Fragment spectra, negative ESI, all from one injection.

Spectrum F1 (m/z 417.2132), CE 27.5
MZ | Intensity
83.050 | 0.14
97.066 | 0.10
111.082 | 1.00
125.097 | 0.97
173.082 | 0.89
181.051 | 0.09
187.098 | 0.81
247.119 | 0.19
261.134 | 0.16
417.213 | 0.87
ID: Best ion formula, uncertain: C20H33O9-.
Annotated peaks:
- 83.050 = C5H7O-
- 97.066 = C6H9O-
- 111.082 = C7H11O-
- 125.097 = C8H13O-
- 173.082 = C8H13O4-
- 181.051 = C9H9O4-
- 187.098 = C9H15O4-
- 247.119 = C11H19O6-
- 261.134 = C12H21O6-
- 417.213 = C20H33O9- precursor

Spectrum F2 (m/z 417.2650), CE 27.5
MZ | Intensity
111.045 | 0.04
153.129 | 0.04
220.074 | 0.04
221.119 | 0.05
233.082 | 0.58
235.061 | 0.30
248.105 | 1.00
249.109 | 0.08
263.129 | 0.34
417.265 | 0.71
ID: Likely formula C25H38O5 ([M-H]-, ion C25H37O5-).
Annotated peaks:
- 221.119 = C13H17O3-
- 233.082 = C13H13O4-
- 235.061 = C12H11O5-
- 248.105 = C14H16O4-•
- 263.129 = C15H19O4-
- 417.265 = C25H37O5- precursor

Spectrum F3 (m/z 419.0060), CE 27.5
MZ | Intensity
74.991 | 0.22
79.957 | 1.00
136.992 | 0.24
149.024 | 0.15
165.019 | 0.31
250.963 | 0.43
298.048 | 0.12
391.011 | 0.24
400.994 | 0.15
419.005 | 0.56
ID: Mass differences fit CO to 391.011. No confident formula. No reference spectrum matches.

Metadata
Study organism: Callistemon rigidus
MS platform: Q Exactive
Dataset: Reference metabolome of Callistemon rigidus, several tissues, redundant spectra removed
